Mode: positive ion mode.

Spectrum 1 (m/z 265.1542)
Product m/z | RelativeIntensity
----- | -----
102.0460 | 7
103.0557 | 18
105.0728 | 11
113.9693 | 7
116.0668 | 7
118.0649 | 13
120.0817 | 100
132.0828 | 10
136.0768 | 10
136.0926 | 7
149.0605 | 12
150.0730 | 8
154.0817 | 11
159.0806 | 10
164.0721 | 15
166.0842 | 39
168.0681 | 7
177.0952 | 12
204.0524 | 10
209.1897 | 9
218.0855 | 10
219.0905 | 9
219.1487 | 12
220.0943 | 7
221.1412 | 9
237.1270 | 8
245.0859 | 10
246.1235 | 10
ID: Ion C14H21N2O3+, likely [M+H]+ of C14H20N2O3; structure open. Likely class: Carboxylic acids and derivatives. Estimated probability 0.77. Observed at 139 s.
Candidates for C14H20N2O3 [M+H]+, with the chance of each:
- 2-(5-aminopentanoylamino)-3-phenylpropanoic acid, NCCCCC(=O)NC(Cc1ccccc1)C(=O)O: 19%
- something else: 81%
Assigned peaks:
- 118.0649: C8H8N+ (C6H13NO3 lost)
- 120.0817: C8H10N+ (C6H11NO3 lost)
- 149.0605: C9H9O2+ (C5H12N2O lost)
- 159.0806: C11H11O+ (C3H10N2O2 lost)
- 219.1487: C13H19N2O+ (CH2O2 lost)

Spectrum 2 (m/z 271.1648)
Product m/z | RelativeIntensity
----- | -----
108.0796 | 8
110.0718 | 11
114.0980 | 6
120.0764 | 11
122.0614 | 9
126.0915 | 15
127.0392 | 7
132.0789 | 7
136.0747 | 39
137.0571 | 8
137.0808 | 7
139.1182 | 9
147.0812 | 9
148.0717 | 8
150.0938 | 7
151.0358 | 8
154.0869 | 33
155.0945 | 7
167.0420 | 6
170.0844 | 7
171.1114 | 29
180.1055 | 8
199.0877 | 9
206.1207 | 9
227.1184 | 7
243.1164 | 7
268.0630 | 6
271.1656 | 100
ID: Low-mass fragments fit 154.0869 C8H12NO2+. Tentative formulas, best first: C13H23N2O4+, score 0.20. Observed at 139 s.

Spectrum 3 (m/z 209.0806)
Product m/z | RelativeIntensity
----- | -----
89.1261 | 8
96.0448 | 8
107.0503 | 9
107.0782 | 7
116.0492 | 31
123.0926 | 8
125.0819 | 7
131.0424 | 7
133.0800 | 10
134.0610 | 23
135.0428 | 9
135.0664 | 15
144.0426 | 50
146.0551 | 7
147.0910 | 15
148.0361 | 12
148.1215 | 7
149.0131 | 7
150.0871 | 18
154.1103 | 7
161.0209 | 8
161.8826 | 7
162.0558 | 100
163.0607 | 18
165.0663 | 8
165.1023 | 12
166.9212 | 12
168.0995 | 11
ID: Low-mass fragments fit 116.0492 C8H6N+. Observed at 141 s.

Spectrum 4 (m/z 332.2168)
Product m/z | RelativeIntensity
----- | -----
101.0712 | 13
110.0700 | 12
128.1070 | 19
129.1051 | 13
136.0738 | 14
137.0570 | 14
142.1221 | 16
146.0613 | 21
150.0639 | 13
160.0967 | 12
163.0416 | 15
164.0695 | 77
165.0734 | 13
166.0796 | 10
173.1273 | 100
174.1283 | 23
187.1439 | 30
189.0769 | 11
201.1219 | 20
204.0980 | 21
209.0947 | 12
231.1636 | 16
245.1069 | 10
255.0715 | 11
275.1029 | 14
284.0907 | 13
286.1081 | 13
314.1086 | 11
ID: Low-mass fragments fit 101.0712 C4H9N2O+. Tentative formulas, best first: C15H30N3O5+, score 0.18. Observed at 142 s.

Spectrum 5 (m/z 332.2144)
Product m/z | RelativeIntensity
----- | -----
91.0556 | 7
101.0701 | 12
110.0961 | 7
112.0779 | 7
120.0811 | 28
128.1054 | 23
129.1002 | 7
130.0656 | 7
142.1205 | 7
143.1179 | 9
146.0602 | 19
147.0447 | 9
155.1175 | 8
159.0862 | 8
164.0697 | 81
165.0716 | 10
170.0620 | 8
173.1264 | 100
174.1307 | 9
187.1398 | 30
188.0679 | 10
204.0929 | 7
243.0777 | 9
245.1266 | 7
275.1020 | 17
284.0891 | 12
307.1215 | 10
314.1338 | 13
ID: Low-mass fragments fit 130.0656 C9H8N+, 120.0811 C8H10N+, 110.0961 C7H12N+, 101.0701 C4H9N2O+. Often a marker: 120.0811 (phenylalanine immonium); isomers are possible. Observed at 145 s.

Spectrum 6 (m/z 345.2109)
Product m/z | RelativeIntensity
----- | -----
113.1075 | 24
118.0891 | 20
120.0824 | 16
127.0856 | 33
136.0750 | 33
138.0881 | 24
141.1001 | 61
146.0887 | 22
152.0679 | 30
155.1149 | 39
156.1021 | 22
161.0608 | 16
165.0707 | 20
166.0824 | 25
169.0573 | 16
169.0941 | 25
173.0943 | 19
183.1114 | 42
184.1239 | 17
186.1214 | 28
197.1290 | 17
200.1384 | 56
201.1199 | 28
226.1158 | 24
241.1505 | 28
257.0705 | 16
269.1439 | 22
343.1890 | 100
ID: Ion C15H29N4O5+, likely [M+H]+ of C15H28N4O5; structure open. This scan alone may not settle the call. Estimated probability 0.75. Observed at 149 s.
Assigned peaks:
- 113.1075: C6H13N2+
- 127.0856: C6H11N2O+
- 136.0750: C8H10NO+
- 138.0881: C3H12N3O3+
- 156.1021: C8H14NO2+ (C7H15N3O3 lost)
- 165.0707: C13H9+ (C2H20N4O5 lost)
- 166.0824: C4H12N3O4+ (C11H17NO lost)
- 183.1114: C9H15N2O2+ (C6H14N2O3 lost)
- 197.1290: C10H17N2O2+ (C5H12N2O3 lost)
- 200.1384: C9H18N3O2+ (C6H11NO3 lost)
- 241.1505: C7H21N4O5+ (C8H8 lost)

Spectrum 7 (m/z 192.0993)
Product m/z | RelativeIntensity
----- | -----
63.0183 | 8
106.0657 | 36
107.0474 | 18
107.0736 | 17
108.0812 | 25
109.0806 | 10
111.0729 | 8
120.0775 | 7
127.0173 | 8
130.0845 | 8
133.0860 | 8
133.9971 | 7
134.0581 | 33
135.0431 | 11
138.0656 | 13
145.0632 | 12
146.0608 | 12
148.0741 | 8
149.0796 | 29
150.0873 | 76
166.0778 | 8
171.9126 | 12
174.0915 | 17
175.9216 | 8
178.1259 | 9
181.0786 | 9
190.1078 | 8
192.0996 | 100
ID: Tentative composition C9H15NNaO2+. Estimated probability 0.66. Observed at 152 s.
Assigned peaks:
- 106.0657: C7H8N+ (C2H7NaO2 lost)
- 107.0474: C5H8NaO+ (C4H7NO lost)
- 108.0812: C7H10N+ (C2H5NaO2 lost)
- 120.0775: C6H11NNa+ (C3H4O2 lost)
- 134.0581: C6H9NNaO+ (C3H6O lost)
- 145.0632: C8H10NaO+ (CH5NO lost)
- 150.0873: C7H13NNaO+ (C2H2O lost)
- 192.0996: C9H15NNaO2+ (precursor)

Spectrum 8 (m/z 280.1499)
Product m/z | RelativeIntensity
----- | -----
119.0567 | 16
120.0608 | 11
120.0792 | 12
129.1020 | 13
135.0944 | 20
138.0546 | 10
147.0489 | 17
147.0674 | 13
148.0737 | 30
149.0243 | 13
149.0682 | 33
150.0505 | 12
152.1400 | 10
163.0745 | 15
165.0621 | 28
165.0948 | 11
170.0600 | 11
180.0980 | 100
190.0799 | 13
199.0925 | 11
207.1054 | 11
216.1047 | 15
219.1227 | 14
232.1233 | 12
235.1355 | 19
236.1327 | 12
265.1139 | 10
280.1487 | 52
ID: Tentative formulas, best first: C10H22N3O6+, score 0.11. Observed at 153 s.

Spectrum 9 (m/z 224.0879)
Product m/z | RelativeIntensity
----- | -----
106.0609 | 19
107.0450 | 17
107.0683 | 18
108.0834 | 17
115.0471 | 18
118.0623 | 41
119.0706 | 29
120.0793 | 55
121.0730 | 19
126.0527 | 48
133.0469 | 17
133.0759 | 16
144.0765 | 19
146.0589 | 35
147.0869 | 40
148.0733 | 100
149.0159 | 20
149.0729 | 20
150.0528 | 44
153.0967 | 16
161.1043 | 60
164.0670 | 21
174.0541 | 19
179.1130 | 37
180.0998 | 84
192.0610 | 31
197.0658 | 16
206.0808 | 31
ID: Losses from the precursor: CH4O to 192.0610, C2H4O2 to 164.0670. Low-mass fragments fit 119.0706 C5H11O3+. Observed at 154 s.

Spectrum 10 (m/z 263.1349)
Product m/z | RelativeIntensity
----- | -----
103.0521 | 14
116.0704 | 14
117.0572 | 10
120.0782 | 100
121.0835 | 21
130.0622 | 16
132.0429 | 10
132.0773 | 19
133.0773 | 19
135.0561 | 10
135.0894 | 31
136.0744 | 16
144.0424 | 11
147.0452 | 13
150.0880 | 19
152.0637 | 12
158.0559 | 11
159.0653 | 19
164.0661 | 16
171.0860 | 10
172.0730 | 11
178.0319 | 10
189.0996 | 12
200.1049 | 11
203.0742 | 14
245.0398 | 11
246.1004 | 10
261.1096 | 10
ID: Losses from the precursor: C3H9NO2 to 172.0730. Low-mass fragments fit 171.0860 C6H11N4O2+, 116.0704 C5H10NO2+. Observed at 155 s.

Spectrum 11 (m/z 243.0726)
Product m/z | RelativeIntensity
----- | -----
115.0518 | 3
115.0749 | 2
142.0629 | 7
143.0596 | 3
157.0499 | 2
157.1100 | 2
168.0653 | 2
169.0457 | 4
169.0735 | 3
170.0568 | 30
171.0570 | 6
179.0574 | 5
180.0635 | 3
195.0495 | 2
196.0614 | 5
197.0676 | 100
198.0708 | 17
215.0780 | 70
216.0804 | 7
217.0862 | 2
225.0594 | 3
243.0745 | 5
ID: Losses from the precursor: CO to 215.0780, CH2O2 to 197.0676. Tentative formulas, best first: C8H11N4O5+, score 0.73. If right, neutral C8H10N4O5, [M+H]+. Under C8H11N4O5+: fragments: 215.0780 C7H11N4O4+, 197.0676 C7H9N4O3+. Observed at 156 s.

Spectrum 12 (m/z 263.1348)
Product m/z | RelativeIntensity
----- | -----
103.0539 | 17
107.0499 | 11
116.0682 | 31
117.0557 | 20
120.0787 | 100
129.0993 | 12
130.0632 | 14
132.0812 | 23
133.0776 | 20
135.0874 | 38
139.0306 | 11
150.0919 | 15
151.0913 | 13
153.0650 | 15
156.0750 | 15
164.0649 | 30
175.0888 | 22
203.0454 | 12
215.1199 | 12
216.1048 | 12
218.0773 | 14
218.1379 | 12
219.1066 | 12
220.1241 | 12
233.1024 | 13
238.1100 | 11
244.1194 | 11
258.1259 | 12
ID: Losses from the precursor: C2H7N to 218.0773. Low-mass fragments fit 132.0812 C9H10N+. Tentative formulas, best first: C9H19N4O5+, score 0.17. Observed at 156 s.

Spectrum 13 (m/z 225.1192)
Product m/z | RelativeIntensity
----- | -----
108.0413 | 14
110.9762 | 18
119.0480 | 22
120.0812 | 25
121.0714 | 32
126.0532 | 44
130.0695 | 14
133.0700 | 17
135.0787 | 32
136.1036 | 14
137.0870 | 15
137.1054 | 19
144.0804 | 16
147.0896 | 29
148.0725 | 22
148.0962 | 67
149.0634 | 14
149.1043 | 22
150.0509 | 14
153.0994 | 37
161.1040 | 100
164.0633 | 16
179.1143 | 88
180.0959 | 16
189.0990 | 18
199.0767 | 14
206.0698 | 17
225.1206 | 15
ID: Losses from the precursor: 2 H2O to 189.0990, CH2O2 to 179.1143, CH2O2 + H2O to 161.1040. Low-mass fragments fit 148.0962 C6H14NO3+, 120.0812 C8H10N+. Often a marker: 120.0812 (phenylalanine immonium); isomers are possible. Observed at 158 s.

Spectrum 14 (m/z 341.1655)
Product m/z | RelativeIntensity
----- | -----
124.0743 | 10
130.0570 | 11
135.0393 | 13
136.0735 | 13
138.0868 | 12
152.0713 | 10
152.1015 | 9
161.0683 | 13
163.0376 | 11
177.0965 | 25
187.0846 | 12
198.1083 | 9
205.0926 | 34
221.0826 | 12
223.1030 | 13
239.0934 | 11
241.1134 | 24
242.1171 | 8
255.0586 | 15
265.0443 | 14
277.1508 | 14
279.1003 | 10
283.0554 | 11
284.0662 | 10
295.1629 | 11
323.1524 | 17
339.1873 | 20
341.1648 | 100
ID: Losses from the precursor: CH2O2 + H2O to 277.1508, C8H13NO5 to 138.0868. Low-mass fragments fit 152.0713 C8H10NO2+. Observed at 161 s.

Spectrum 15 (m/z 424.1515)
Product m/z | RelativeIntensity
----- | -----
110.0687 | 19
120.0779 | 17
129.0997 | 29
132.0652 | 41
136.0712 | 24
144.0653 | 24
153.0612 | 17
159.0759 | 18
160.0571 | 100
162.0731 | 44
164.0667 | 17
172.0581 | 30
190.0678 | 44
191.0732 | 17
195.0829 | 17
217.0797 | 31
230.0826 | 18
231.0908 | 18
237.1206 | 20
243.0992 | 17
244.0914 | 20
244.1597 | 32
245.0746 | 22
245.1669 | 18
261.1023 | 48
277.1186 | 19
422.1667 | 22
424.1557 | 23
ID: Low-mass fragments fit 144.0653 C6H10NO3+, 132.0652 C5H10NO3+. Observed at 162 s.

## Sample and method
Listed for the study as a whole: Homo sapiens, Rattus norvegicus
MS platform: maXis
Preparation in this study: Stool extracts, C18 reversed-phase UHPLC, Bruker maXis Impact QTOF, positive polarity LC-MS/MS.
Material: stool
Method: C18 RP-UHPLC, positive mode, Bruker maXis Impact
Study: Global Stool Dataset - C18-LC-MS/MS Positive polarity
